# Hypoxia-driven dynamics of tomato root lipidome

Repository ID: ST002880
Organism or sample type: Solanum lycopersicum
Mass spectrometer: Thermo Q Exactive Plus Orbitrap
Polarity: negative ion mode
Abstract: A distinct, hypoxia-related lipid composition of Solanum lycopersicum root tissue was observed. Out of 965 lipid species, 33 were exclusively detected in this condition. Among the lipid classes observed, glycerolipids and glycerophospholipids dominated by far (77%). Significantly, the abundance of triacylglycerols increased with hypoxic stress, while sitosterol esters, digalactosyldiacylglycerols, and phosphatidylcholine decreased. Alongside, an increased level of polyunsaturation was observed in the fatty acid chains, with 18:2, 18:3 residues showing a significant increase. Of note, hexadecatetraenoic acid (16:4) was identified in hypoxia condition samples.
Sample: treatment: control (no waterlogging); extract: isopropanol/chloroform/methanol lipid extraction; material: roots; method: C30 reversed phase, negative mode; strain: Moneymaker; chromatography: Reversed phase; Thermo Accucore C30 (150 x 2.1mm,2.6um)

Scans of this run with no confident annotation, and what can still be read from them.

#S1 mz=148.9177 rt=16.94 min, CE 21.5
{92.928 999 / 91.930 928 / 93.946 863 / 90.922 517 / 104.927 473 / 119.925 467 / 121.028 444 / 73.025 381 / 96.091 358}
Likely inorganic or metal-containing ion. Confidence 0.80.

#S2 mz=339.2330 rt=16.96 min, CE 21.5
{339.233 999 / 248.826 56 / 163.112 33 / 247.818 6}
Composition C23H31O2-; not identified further.

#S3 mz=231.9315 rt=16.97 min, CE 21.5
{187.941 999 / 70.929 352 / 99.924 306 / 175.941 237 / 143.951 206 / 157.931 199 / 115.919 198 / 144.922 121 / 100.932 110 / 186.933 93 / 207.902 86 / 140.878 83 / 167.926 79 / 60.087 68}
Likely inorganic or metal-containing ion. Confidence 0.80.

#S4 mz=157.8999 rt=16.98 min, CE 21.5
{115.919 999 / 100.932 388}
Likely inorganic or metal-containing ion. Confidence 0.80.

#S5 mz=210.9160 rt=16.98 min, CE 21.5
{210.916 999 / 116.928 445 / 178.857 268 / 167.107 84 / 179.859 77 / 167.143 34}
Likely inorganic or metal-containing ion. Confidence 0.80.

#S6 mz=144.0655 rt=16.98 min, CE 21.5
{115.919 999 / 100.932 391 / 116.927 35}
Likely inorganic or metal-containing ion. Confidence 0.80.

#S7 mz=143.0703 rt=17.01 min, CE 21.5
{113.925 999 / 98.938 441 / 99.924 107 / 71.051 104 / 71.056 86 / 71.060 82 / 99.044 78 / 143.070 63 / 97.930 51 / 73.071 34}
Likely inorganic or metal-containing ion. Confidence 0.80. The spectrum may be mixed.

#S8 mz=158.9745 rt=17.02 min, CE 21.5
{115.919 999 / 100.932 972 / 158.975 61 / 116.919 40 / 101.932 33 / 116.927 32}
Likely inorganic or metal-containing ion. Confidence 0.80.

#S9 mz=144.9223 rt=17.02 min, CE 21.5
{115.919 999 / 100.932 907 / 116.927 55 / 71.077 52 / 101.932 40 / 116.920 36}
Likely inorganic or metal-containing ion. Confidence 0.80.

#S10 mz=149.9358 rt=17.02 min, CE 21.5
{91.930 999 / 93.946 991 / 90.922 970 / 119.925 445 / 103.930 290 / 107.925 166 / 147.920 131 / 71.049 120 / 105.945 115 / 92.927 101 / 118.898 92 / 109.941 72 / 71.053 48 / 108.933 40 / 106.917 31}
Likely inorganic or metal-containing ion. Confidence 0.80.

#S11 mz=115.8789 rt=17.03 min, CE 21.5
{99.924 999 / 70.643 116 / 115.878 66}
Likely inorganic or metal-containing ion. A better scan would help confirm this. Confidence 0.78. The spectrum may be mixed.

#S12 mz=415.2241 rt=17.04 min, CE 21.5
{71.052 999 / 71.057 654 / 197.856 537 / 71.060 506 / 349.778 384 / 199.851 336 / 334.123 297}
Tentative composition C23H31N2O5-. Another ion of the same compound would help confirm this. Some main peaks are unassigned, so the spectrum may be mixed.

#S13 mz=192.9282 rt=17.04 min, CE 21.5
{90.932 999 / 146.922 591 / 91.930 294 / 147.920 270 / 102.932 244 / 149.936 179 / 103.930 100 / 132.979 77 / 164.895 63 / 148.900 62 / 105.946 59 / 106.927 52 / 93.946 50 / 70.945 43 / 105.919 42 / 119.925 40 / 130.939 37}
Likely inorganic or metal-containing ion. Confidence 0.80.

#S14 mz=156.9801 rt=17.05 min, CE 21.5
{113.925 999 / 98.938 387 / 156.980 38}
Likely inorganic or metal-containing ion. Confidence 0.80.

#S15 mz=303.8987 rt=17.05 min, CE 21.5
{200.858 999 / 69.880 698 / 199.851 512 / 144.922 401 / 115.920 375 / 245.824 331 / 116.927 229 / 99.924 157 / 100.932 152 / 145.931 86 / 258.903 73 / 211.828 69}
Likely inorganic or metal-containing ion. Confidence 0.80.

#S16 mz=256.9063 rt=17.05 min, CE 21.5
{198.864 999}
Likely inorganic or metal-containing ion. A better scan would help confirm this. Confidence 0.78.

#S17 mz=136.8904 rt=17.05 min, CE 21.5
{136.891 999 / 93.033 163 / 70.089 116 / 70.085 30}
Likely inorganic or metal-containing ion. A better scan would help confirm this. Confidence 0.78.

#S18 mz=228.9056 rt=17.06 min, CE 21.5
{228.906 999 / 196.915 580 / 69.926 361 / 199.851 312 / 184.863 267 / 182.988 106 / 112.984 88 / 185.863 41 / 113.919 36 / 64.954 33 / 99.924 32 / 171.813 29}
Likely inorganic or metal-containing ion. Confidence 0.80. The spectrum may be mixed.

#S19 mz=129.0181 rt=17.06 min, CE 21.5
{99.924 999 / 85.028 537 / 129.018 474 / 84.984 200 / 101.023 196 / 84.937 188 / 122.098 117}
Likely inorganic or metal-containing ion. Confidence 0.80. The spectrum may be mixed.

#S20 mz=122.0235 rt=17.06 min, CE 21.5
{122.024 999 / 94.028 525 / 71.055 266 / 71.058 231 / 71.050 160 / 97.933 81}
Mass differences fit CO to 94.028.

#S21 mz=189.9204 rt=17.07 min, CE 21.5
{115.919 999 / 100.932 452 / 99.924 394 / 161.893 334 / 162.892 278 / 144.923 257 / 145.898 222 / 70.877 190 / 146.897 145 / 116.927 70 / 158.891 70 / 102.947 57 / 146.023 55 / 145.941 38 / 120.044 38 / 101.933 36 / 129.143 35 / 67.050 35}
Likely inorganic or metal-containing ion. Confidence 0.80.

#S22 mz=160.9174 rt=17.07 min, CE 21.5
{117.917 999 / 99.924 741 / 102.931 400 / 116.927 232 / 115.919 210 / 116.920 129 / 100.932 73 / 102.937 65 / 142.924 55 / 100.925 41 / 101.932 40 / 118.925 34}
Likely inorganic or metal-containing ion. Confidence 0.80. The spectrum may be mixed.

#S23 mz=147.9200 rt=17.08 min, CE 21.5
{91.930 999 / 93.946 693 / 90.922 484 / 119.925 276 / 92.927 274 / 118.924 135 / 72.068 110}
Likely inorganic or metal-containing ion. Confidence 0.80.

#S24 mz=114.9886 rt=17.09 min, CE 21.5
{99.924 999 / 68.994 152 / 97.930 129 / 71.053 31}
Likely inorganic or metal-containing ion. A better scan would help confirm this. Confidence 0.78. The spectrum may be mixed.

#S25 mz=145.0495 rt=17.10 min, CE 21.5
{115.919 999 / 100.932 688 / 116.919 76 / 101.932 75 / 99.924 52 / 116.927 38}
Likely inorganic or metal-containing ion. Confidence 0.80. The spectrum may be mixed.
